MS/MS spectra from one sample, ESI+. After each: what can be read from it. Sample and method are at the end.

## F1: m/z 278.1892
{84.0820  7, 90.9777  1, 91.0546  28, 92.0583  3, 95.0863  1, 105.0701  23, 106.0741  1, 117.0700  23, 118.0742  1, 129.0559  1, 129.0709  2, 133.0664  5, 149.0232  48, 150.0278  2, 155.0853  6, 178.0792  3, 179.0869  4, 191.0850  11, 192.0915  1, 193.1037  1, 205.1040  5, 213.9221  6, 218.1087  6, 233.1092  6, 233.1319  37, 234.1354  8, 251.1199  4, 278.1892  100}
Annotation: The ion is C20H24N+. Eluted at 4.9 min.

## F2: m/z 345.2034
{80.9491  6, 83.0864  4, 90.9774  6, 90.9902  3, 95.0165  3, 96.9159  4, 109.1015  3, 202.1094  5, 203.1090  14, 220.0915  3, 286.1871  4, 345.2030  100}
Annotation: Tentative composition C19H30NaO4+. This ion alone may not settle the call. Eluted at 4.8 min.

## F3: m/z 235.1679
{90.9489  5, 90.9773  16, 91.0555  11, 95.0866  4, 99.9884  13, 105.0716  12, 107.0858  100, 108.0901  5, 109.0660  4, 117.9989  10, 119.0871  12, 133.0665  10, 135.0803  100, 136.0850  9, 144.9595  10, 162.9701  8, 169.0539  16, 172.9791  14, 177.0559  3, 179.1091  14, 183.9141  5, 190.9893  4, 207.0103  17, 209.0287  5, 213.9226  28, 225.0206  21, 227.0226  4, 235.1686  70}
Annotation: Tentative composition C15H23O2+. A better scan would help confirm this. Eluted at 4.9 min.
Assigned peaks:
95.0866: C7H11+
107.0858: C8H11+
135.0803: C9H11O+
235.1686: precursor

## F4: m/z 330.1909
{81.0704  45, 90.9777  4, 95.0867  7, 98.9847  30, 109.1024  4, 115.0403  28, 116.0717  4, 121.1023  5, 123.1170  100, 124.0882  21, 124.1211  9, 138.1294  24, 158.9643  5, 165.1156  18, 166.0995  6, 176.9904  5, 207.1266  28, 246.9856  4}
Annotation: By mass alone: 123.1170 C9H15+, 81.0704 C6H9+. Formula: undetermined. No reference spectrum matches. Eluted at 4.7 min.

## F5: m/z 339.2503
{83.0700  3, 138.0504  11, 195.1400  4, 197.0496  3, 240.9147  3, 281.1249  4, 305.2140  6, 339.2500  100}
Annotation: Tentative composition C18H36NaO4+. A better scan would help confirm this. Eluted at 4.8 min.

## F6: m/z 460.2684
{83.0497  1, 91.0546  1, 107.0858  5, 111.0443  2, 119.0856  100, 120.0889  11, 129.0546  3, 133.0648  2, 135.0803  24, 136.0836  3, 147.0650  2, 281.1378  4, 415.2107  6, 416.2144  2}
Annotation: Tentative composition C26H38NO6+. A better scan would help confirm this. Eluted at 4.9 min.
Assigned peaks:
107.0858: C8H11+
119.0856: C9H11+
135.0803: C9H11O+
415.2107: C24H31O6+

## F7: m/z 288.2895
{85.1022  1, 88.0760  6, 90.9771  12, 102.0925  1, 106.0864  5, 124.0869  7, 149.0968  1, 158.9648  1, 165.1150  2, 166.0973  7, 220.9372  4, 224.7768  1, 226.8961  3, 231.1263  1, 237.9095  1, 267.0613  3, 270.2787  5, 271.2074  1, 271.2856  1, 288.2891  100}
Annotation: The ion is C17H38NO2+. Eluted at 4.8 min.

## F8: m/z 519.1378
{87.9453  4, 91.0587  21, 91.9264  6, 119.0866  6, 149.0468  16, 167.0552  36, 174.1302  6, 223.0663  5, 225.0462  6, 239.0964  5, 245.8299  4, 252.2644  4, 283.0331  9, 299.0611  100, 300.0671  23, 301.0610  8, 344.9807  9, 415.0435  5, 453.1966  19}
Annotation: Likely siloxane background ion. Eluted at 4.9 min.

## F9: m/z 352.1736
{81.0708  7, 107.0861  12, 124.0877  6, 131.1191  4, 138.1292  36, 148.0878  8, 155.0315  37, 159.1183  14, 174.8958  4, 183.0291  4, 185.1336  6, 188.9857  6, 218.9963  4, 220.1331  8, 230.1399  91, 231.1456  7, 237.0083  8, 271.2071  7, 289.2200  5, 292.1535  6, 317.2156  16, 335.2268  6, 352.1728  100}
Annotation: Tentative composition C16H27NNaO6+. This ion alone may not settle the call. Eluted at 4.7 min.
Assigned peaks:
81.0708: C6H9+
107.0861: C8H11+
155.0315: C5H8NaO4+
183.0291: C8H7O5+
185.1336: C14H17+
220.1331: C13H18NO2+
230.1399: C11H20NO4+
292.1535: C14H23NNaO4+
352.1728: precursor

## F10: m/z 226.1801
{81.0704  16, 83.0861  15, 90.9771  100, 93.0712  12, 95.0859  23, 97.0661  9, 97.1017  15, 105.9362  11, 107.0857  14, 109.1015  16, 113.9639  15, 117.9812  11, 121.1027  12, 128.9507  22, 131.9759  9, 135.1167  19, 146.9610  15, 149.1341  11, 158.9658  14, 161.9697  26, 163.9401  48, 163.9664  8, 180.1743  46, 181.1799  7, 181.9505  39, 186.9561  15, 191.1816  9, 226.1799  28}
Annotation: The ion is C13H24NO2+. A better scan would help confirm this. Much of the strong signal is not assigned to this ion. Eluted at 4.8 min.

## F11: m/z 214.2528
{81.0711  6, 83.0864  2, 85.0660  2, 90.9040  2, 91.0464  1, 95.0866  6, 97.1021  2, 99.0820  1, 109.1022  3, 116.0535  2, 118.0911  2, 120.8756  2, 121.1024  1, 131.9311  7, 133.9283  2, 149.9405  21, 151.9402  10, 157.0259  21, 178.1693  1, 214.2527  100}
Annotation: Tentative composition C14H32N+. A better scan would help confirm this. Eluted at 4.9 min.

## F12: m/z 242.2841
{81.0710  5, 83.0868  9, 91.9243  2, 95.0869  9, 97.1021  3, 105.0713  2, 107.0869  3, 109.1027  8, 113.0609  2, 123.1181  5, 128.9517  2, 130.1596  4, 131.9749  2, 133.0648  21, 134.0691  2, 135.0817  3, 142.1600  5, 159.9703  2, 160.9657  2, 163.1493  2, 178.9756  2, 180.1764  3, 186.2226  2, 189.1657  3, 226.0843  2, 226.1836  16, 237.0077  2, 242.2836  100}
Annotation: Tentative composition C16H36N+. A better scan would help confirm this. Eluted at 4.9 min.

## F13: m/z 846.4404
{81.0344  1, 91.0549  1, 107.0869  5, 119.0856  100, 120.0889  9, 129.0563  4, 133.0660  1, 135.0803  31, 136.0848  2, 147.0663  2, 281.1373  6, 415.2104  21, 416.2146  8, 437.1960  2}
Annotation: Likely formula C24H30O6 ([2M+NH4]+, ion C48H64NO12+). This ion alone may not settle the call. Eluted at 4.9 min.
Assigned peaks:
119.0856: C9H11+
135.0803: C9H11O+

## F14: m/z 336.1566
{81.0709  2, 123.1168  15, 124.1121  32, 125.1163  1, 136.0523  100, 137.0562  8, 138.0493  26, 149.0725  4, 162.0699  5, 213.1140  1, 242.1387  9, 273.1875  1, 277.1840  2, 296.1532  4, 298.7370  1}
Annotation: Tentative composition C15H27ClNO5+. Eluted at 4.8 min.
Assigned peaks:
123.1168: C9H15+
124.1121: C8H14N+
136.0523: C5H11ClNO+
149.0725: C7H14ClO+
242.1387: C12H20NO4+
Possible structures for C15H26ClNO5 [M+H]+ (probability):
CC1(C)CC(OC(=O)CCC(=O)O)CC(C)(C)N1OCCCl (in silico) (15%)
something else (85%)

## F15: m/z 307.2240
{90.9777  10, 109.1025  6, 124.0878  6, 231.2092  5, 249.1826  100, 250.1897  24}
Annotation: Formula: undetermined. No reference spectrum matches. Eluted at 4.9 min.

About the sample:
Listed for the study as a whole: Homo sapiens, environmental samples
Acquired on: Orbitrap (Q-Exactive)
Preparation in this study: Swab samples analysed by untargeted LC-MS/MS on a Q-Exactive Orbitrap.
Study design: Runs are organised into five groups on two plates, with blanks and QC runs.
Material: swab
MassIVE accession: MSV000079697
